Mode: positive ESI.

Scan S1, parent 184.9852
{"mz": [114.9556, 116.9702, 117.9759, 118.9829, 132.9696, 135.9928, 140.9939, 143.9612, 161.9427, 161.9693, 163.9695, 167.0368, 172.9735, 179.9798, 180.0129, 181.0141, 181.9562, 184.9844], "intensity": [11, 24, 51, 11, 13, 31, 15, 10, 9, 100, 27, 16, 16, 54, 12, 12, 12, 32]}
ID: Likely inorganic or metal-containing ion. This scan alone may not settle the call. Retention 11.0 min.

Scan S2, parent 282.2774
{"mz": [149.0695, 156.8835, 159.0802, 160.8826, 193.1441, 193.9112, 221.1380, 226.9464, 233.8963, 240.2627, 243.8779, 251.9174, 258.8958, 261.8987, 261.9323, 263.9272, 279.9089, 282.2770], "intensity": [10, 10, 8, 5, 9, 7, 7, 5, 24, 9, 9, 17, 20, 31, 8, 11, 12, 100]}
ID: Tentative composition C18H36NO+. This scan alone may not settle the call. Some main peaks are unassigned, so the spectrum may be mixed. Retention 11.1 min.

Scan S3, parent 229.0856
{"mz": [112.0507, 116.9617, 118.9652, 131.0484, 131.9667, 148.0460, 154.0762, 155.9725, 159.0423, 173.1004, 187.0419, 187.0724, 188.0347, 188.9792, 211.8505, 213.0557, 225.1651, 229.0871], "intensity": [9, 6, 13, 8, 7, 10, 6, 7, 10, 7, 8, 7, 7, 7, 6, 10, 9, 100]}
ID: Tentative composition C14H13O3+. Retention 11.1 min.

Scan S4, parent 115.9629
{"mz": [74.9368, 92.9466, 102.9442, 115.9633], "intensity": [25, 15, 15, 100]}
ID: Likely inorganic or metal-containing ion. This scan alone may not settle the call. Retention 11.1 min.

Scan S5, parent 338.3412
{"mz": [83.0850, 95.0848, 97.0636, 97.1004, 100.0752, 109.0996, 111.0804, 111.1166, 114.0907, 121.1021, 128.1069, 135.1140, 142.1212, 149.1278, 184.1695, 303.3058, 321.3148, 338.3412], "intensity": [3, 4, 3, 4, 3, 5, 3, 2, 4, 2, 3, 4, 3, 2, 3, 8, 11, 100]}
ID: Ion C22H44NO+, likely [M+H]+ of C22H43NO; structure open. Likely class: Fatty Acyls. Retention 11.4 min.
Fragment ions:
83.0850 = C6H11+
95.0848 = C7H11+
97.0636 = C6H9O+
97.1004 = C7H13+
100.0752 = C5H10NO+
109.0996 = C8H13+
111.0804 = C7H11O+
111.1166 = C8H15+
114.0907 = C6H12NO+
121.1021 = C9H13+
128.1069 = C7H14NO+
142.1212 = C8H16NO+
184.1695 = C11H22NO+
303.3058 = C22H39+
321.3148 = C22H41O+
338.3412 = precursor

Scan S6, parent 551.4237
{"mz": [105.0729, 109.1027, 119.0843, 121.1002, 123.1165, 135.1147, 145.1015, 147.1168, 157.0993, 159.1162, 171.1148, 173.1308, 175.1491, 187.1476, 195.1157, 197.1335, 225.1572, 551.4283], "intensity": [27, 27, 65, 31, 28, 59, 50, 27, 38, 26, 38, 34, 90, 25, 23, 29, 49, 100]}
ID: Ion C40H55O+, likely [M+H]+ of C40H54O; structure open. Likely class: Prenol lipids. Retention 11.4 min.
Fragment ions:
119.0843 = C9H11+
121.1002 = C9H13+
123.1165 = C9H15+
145.1015 = C11H13+
147.1168 = C11H15+
159.1162 = C12H15+
173.1308 = C13H17+
175.1491 = C13H19+
187.1476 = C14H19+
195.1157 = C15H15+
197.1335 = C15H17+
551.4283 = precursor
Candidates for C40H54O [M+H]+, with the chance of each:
CC(C=CC1=C(C)CCCC1(C)C)=CC=CC(C)=CC1=C(C=C(C)C=CC=C(C)C=CC2=C(C)CCCC2(C)C)O1 0.08
CC(C)=CCCC(C)=CC=CC(C)=CC=CC(C)=CC=CC=C(C=O)C=CC=C(C)C=CC1=C(C)CCCC1(C)C 0.04
CC(C=CC1=C(C)CCCC1(C)C)=CC=CC1=CC=C(C=O)C(C)(C=CC=C(C)C=CC2=C(C)CCCC2(C)C)C1 0.04
none of these 0.84

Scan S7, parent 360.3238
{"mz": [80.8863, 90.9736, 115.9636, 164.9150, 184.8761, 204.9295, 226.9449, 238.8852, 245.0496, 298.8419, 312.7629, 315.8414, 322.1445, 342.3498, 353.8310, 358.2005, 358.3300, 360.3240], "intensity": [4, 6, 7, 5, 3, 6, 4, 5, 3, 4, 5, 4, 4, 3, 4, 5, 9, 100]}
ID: Ion formula C22H43NNaO+; adduct and structure open. This ion alone may not settle the call. Retention 11.4 min.

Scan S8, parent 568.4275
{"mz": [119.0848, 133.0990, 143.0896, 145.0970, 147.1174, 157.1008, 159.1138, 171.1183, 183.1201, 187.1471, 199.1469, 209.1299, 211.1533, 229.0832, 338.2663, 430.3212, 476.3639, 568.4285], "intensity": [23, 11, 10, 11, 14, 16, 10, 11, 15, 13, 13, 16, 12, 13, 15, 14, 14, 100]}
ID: Low-mass fragments fit 147.1174 C11H15+. No formula scored well. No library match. Retention 11.4 min.

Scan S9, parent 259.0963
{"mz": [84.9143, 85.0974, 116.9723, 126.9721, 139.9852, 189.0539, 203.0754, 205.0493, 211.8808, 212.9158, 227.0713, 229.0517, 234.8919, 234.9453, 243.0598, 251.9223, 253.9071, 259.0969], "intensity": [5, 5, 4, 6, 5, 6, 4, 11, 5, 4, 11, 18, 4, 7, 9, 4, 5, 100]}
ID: Tentative composition C15H15O4+. Retention 11.4 min.

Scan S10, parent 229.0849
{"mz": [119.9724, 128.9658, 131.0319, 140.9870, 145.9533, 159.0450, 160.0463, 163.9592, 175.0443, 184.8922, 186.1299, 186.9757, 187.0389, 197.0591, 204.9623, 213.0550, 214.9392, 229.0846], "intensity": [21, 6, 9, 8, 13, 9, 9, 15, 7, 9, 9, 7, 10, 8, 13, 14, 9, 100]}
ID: Ion formula C14H13O3+; adduct and structure open. This scan alone may not settle the call. Retention 11.4 min.

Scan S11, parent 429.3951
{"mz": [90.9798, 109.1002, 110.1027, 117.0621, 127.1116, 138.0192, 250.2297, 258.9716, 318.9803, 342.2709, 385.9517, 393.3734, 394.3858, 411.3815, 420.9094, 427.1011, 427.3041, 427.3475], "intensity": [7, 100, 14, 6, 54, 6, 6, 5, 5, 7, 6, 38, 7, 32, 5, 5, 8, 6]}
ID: Tentative composition C26H53O4+. This scan alone may not settle the call. Retention 11.4 min.
Fragment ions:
109.1002 = C8H13+
127.1116 = C8H15O+
393.3734 = C26H49O2+
411.3815 = C26H51O3+

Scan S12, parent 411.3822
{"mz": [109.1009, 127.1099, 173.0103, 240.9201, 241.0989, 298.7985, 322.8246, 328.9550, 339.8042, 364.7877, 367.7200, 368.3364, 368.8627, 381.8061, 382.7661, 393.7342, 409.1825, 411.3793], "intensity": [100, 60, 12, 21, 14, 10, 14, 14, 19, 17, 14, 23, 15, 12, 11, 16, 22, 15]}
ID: Tentative composition C26H51O3+. This scan alone may not settle the call. Some main peaks are unassigned, so the spectrum may be mixed. Retention 11.4 min.

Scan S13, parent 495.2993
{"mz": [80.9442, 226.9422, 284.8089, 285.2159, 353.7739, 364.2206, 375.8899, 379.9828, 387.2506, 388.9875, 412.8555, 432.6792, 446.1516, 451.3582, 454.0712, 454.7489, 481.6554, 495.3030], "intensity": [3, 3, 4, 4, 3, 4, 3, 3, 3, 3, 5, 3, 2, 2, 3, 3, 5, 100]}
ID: Ion formula C29H45NaO3P+; adduct and structure open. This ion alone may not settle the call. Retention 11.5 min.

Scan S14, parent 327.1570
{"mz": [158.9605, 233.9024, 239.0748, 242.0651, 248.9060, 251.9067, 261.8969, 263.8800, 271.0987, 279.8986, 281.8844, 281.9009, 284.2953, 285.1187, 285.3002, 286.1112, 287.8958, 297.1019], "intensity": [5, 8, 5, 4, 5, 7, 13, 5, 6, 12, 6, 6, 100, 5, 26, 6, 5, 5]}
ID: Tentative composition C20H23O4+. This scan alone may not settle the call. Some main peaks are unassigned, so the spectrum may be mixed. Retention 11.5 min.

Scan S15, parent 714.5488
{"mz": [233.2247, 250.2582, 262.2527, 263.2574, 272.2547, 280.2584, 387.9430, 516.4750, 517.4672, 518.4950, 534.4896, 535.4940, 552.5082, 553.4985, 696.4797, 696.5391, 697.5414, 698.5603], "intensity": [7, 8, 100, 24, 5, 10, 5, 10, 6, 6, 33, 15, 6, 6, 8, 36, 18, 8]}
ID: Tentatively the lipid HexCer 34:2;O3 (C40H75NO9, [M+H]+). Retention 11.7 min.
Fragment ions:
233.2247 = C17H29+
262.2527 = C18H32N+
516.4750 = C34H62NO2+
518.4950 = C34H64NO2+
534.4896 = C34H64NO3+
553.4985 = C38H65O2+
696.5391 = C40H74NO8+

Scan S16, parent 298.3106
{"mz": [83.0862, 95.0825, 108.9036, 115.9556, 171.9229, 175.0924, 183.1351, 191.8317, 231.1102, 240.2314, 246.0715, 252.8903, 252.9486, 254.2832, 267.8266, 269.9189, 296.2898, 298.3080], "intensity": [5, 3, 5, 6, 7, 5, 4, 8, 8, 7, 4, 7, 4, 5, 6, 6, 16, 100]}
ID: Tentative composition C19H40NO+. Retention 11.7 min.

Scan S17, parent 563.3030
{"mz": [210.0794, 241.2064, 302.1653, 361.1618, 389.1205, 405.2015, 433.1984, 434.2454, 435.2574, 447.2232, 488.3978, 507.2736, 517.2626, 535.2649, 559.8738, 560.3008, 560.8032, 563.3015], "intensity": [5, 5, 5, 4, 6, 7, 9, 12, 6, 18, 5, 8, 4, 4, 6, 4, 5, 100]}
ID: Losses from the precursor: C2H6O to 517.2626. No formula scored well. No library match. Retention 11.7 min.

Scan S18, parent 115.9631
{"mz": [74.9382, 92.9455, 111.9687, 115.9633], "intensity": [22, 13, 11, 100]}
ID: Likely inorganic or metal-containing ion. This scan alone may not settle the call. Retention 11.8 min.

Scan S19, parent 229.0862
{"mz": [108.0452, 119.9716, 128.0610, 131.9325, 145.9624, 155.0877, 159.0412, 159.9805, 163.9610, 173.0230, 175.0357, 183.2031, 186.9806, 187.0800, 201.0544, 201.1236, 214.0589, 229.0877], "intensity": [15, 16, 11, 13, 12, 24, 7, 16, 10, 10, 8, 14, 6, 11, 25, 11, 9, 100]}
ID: Ion formula C14H13O3+; adduct and structure open. This scan alone may not settle the call. Retention 11.8 min.

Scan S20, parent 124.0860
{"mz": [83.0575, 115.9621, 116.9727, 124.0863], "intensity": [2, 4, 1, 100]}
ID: Tentative composition C6H10N3+. This scan alone may not settle the call. Retention 11.9 min.

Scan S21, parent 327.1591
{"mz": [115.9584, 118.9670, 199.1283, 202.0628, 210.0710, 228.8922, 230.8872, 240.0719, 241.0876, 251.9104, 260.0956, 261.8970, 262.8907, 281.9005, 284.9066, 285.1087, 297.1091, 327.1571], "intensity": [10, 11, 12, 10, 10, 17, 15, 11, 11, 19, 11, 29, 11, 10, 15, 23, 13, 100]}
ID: Tentative composition C20H23O4+. Some main peaks are unassigned, so the spectrum may be mixed. Retention 12.0 min.

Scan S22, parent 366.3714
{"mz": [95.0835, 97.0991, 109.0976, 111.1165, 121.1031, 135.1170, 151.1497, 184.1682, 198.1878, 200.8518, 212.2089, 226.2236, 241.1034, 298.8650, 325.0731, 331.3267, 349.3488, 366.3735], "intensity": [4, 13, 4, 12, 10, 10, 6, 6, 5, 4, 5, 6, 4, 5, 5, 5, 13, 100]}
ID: Likely the lipid FA 24:1 amide (C24H47NO, [M+H]+). Retention 12.2 min.

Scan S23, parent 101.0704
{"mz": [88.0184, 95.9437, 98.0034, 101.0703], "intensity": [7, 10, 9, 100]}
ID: Tentative composition C4H9N2O+. Retention 12.3 min.

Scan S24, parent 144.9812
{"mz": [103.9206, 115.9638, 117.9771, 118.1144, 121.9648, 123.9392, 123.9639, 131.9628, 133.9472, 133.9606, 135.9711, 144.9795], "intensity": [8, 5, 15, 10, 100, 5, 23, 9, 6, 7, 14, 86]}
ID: Likely inorganic or metal-containing ion. Retention 12.3 min.

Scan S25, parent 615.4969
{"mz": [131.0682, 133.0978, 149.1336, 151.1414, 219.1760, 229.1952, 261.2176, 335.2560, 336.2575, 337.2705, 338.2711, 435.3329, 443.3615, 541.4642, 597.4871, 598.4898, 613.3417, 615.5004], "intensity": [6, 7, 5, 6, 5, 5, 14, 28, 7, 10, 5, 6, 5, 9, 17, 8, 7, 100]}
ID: Ion C39H67O5+, likely [M+H]+ of C39H66O5; structure open. Retention 12.5 min.

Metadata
Organism: Citrus sinensis
Mass spectrometer: maXis 4G
Preparation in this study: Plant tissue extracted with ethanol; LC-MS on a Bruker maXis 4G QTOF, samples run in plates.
Material: Leaf
Strain: Ruby Red
Hlb disease rating: 4
Health: Sick
Genotype: rootstock: 897 (Cleo x Flying Dragon Trifoliate)
Dataset: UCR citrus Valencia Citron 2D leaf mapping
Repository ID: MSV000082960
